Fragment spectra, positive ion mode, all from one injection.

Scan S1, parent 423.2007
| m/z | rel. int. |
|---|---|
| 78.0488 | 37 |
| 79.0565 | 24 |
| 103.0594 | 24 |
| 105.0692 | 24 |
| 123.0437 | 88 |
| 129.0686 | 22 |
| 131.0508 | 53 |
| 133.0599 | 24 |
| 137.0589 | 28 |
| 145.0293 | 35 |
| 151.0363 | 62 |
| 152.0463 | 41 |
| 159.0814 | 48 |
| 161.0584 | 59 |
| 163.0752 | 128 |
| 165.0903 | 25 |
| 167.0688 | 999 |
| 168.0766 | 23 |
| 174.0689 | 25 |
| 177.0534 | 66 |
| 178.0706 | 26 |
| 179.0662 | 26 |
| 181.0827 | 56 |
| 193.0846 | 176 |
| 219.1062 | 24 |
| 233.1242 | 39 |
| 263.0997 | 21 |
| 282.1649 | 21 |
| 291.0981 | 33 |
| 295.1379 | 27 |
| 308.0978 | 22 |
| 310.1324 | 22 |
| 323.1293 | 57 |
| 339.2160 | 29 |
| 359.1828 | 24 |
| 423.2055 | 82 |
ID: The ion is C22H31O8+. Another ion of the same compound would help confirm this. tR 12.9 min.

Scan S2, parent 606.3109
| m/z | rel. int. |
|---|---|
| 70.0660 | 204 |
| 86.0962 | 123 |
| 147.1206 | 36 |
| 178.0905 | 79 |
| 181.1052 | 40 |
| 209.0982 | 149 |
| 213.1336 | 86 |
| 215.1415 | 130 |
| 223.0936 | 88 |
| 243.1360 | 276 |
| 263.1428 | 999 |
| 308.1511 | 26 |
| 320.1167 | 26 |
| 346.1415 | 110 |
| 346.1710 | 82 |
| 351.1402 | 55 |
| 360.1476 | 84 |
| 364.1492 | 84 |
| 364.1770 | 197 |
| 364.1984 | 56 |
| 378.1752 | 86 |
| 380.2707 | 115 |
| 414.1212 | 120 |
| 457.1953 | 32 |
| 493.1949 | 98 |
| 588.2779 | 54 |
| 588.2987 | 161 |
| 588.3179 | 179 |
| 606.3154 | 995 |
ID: Fragments with one fitting formula: 86.0962 C5H12N+, 70.0660 C4H8N+. Possible markers: 70.0660 (proline immonium). No confident formula. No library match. tR 12.9 min.

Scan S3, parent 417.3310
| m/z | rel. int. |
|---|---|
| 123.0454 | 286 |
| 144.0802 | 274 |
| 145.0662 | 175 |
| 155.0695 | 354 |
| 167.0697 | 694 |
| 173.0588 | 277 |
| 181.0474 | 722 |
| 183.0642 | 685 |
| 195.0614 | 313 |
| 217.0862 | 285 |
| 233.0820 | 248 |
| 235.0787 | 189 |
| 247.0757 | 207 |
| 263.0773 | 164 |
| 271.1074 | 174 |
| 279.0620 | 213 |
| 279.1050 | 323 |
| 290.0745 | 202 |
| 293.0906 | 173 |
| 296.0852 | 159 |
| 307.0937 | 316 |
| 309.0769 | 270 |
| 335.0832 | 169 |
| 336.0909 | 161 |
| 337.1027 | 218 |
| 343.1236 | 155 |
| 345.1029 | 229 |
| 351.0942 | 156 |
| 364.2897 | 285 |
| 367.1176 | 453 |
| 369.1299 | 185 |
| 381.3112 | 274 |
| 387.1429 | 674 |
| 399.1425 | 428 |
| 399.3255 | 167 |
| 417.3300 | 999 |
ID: Losses from the precursor: 2 H2O to 381.3112. Fragments with one fitting formula: 123.0454 C7H7O2+. No confident formula. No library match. tR 12.9 min.

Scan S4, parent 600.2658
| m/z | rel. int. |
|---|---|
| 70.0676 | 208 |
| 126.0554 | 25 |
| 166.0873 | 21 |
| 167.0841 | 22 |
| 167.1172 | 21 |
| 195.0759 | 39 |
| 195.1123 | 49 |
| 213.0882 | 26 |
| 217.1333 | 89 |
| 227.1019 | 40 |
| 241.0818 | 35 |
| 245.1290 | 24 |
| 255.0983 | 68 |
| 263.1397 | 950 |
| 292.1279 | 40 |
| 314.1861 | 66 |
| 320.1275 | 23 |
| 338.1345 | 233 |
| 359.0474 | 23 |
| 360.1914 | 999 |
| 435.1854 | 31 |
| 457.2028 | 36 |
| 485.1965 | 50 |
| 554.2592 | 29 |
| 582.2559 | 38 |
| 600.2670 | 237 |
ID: Likely formula C29H37N5O9 ([M+H]+, ion C29H38N5O9+). Likely class: Polypeptides. A better scan would help confirm this. Confidence 0.90. tR 12.6 min.
Ranked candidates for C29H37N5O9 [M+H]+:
O=C(O)CCC(NC(=O)C1CCC(=O)N1)C(=O)N1CCCC1C(=O)NC(Cc1ccccc1)C(=O)N1CCCC1C(=O)O (in silico), p=0.11
none of these, p=0.89

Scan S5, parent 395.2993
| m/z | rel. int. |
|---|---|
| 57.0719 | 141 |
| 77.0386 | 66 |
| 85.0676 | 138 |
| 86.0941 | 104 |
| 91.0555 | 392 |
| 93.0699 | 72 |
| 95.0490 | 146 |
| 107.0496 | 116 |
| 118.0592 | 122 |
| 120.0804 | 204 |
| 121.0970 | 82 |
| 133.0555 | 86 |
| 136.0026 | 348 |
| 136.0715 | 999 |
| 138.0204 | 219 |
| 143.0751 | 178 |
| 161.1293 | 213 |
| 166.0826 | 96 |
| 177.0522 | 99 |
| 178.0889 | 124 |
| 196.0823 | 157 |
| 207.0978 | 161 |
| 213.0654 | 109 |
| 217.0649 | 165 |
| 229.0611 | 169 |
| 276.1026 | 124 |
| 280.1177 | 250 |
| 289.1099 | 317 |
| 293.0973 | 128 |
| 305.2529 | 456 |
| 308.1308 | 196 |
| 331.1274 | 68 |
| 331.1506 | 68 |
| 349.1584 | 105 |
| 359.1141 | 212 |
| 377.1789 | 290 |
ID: Fragments with one fitting formula: 121.0970 C4H13N2O2+, 93.0699 C7H9+, 91.0555 C7H7+, 77.0386 C6H5+. Possible markers: 91.0555 (benzyl or tropylium). No confident formula. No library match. tR 12.7 min.

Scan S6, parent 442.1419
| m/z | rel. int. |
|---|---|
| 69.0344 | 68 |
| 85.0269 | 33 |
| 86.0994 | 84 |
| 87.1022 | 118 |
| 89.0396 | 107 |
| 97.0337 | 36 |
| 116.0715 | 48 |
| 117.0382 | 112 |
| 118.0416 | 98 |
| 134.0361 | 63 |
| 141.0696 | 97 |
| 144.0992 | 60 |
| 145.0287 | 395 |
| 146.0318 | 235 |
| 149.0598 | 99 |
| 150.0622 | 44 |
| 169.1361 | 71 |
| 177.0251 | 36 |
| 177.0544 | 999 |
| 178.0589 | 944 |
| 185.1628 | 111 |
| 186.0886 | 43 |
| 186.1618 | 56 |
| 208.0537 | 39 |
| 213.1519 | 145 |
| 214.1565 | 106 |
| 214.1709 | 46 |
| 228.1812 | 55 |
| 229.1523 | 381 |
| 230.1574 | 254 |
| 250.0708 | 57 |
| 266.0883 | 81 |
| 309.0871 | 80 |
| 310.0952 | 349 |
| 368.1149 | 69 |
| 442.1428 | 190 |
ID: The ion is C20H25O11+. The selected precursor is its M+1 isotope peak. tR 12.7 min.

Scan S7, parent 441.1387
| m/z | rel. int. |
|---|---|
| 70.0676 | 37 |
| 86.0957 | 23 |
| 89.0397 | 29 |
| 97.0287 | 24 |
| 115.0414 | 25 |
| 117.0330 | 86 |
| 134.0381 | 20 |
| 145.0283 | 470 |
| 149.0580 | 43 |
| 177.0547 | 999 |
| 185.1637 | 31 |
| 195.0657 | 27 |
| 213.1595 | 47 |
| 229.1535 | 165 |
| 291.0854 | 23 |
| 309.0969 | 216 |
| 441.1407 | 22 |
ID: Losses from the precursor: C5H8O4 to 309.0969. Peaks explained: 309.0969 C15H17O7+, 177.0547 C10H9O3+, 145.0283 C9H5O2+. Likely formula C20H26O12 ([M+H-H2O]+, ion C20H25O11+). Likely class: Cinnamic acids and derivatives. Confidence 0.77. tR 12.6 min.
Ranked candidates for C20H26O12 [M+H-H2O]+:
COc1cc(C=CC(=O)OCC2OC(OCC3OC(O)C(O)C3O)C(O)C2O)ccc1O, p=0.05
COc1cc(C=CC(=O)OCC2OC(OC3C(O)OCC(O)C3O)C(O)C2O)ccc1O, p=0.04
2'-(E)-Feruloyl-3-(arabinosylxylose), COc1cc(C=CC(=O)OC2C(OC3C(O)COC(O)C3O)OC(CO)C2O)ccc1O, p=0.04
none of these, p=0.87

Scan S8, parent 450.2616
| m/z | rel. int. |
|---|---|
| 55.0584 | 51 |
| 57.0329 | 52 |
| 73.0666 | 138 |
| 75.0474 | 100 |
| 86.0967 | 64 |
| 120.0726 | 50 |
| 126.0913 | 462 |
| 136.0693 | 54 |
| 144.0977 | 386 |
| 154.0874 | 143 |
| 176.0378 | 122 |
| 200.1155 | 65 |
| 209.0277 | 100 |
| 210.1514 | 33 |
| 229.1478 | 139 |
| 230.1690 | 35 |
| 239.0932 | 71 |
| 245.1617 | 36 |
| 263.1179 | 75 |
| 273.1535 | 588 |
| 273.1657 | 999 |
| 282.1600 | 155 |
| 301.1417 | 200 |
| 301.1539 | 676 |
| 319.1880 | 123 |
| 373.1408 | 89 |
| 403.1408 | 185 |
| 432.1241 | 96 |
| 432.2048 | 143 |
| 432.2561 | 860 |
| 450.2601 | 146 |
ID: Fragments with one fitting formula: 154.0874 C8H12NO2+, 86.0967 C5H12N+, 57.0329 C3H5O+. No confident formula. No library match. tR 12.9 min.

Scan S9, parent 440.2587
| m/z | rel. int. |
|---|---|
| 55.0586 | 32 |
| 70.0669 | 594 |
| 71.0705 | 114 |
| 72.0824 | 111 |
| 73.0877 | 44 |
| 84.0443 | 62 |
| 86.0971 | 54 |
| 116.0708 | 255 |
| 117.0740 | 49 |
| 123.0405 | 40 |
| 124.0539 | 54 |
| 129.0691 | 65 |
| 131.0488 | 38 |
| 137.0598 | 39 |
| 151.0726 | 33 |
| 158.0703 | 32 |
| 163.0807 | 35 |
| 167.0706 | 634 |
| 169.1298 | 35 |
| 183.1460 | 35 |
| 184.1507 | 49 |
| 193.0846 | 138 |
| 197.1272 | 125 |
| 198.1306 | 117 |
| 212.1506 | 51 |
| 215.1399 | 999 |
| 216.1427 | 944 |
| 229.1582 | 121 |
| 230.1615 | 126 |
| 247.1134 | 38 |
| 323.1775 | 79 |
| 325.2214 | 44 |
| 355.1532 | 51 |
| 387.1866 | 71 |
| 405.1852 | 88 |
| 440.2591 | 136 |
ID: Likely formula C21H34N4O6 ([M+H]+, ion C21H35N4O6+). The selected precursor is its M+1 isotope peak. Confidence 0.79. tR 12.9 min.

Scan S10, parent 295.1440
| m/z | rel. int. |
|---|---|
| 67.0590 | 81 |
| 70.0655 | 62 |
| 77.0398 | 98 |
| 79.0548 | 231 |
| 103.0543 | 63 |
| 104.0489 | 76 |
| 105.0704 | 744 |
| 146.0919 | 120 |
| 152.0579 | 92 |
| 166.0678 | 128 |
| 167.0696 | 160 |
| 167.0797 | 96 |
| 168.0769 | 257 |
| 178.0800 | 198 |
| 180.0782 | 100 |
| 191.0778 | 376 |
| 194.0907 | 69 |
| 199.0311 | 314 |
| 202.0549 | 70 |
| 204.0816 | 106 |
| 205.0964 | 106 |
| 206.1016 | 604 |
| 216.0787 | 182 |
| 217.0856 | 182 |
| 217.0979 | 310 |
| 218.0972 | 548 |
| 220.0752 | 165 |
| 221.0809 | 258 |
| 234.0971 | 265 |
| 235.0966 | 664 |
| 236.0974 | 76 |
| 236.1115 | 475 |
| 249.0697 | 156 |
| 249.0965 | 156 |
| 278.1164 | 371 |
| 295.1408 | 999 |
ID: Losses from the precursor: C6H6 to 217.0979, C3H9NO2 to 204.0816. Fragments with one fitting formula: 146.0919 C5H12N3O2+, 105.0704 C8H9+, 103.0543 C8H7+, 79.0548 C6H7+, 77.0398 C6H5+. No confident formula. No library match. tR 12.7 min.

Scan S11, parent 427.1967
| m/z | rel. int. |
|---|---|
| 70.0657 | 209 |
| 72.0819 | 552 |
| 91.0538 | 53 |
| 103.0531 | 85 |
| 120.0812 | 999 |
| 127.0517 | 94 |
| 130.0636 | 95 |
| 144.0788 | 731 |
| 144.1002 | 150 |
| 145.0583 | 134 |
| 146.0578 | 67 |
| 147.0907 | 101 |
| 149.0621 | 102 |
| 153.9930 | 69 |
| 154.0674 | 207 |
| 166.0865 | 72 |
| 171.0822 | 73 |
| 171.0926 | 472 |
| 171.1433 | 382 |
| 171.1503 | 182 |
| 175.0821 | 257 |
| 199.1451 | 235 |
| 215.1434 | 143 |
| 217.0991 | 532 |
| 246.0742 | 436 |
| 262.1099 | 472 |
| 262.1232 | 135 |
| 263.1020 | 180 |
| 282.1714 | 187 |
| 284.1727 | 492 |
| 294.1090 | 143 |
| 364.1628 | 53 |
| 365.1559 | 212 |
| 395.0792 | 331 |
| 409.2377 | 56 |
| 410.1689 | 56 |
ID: Tentative composition C22H27N4O5+. Confidence 0.57. tR 12.7 min.
Ranked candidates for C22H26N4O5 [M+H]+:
Phe-Asn-Phe, NC(=O)CC(NC(=O)C(N)Cc1ccccc1)C(=O)NC(Cc1ccccc1)C(=O)O, p=0.29
Asn-Phe-Phe, NC(=O)CC(N)C(=O)NC(Cc1ccccc1)C(=O)NC(Cc1ccccc1)C(=O)O, p=0.10
none of these, p=0.61

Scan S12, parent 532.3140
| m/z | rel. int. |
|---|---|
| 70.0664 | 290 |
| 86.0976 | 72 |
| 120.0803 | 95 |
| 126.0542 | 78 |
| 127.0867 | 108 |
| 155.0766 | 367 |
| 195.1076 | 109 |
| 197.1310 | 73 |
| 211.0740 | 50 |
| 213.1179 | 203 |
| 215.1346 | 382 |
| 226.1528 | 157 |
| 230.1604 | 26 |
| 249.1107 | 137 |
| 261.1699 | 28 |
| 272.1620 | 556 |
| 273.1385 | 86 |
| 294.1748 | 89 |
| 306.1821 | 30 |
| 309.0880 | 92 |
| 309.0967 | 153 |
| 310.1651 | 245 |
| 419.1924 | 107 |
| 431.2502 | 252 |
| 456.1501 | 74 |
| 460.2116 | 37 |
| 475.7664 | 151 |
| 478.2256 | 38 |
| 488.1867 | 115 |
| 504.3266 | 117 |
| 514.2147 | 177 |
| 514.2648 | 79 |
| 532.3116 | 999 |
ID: Fragment formulas: 272.1620 C12H22N3O4+, 70.0664 C4H8N+. Tentative composition C27H42N5O6+. tR 12.9 min.

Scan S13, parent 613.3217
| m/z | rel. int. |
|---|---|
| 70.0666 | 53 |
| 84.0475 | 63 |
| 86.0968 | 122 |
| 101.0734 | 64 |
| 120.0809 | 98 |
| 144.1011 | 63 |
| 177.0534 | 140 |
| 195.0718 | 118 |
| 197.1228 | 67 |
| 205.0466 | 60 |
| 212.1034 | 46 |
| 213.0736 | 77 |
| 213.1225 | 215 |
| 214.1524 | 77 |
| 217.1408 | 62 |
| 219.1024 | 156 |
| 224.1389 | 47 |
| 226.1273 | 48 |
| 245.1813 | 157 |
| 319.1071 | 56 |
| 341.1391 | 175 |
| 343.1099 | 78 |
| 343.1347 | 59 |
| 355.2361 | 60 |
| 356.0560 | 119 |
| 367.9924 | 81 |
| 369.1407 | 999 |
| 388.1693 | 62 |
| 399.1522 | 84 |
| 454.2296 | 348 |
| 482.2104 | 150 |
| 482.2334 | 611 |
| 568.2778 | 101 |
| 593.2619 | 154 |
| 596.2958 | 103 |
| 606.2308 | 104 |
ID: Losses from the precursor: NH3 to 596.2958. Fragments with one fitting formula: 120.0809 C8H10N+, 86.0968 C5H12N+. Formula candidates: C32H45N4O8+ 0.29. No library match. tR 12.7 min.

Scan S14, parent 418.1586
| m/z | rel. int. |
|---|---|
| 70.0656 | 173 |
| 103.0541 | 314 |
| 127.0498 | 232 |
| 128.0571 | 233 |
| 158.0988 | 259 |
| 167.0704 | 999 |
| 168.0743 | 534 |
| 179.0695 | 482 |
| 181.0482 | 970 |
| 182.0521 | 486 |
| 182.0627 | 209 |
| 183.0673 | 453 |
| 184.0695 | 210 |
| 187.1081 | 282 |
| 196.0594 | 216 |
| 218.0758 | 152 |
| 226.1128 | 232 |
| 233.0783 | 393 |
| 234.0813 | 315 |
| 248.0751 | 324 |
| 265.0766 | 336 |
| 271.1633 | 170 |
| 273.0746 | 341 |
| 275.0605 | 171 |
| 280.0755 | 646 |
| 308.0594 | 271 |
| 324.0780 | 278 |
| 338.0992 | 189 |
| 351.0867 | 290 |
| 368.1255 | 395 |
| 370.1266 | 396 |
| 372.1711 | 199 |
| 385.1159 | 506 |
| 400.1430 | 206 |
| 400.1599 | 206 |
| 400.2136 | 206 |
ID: Fragments with one fitting formula: 103.0541 C8H7+, 70.0656 C4H8N+. Possible markers: 70.0656 (proline immonium). No confident formula. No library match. tR 12.9 min.

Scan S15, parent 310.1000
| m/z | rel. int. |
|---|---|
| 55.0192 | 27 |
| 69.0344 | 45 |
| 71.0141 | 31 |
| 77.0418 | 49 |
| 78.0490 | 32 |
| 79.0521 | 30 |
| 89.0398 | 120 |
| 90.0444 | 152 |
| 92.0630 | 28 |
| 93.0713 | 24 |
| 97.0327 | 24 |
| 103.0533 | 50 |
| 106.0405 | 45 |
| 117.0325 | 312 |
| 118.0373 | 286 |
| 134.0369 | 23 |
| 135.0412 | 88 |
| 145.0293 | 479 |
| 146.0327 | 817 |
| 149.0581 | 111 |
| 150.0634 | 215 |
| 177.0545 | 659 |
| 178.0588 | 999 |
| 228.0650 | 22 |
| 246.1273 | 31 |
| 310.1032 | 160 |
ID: Losses from the precursor: C5H8O4 to 178.0588. The ion is C15H17O7+. The selected precursor is its M+1 isotope peak. tR 12.6 min.

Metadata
Source given for the study: vinegar
Instrument: Agilent 5977B,  TripleTOF5600
Material: commercial vinegar
Dataset: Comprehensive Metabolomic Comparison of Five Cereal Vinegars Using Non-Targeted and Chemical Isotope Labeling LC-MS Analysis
Keywords: GC-MS, LC-MS
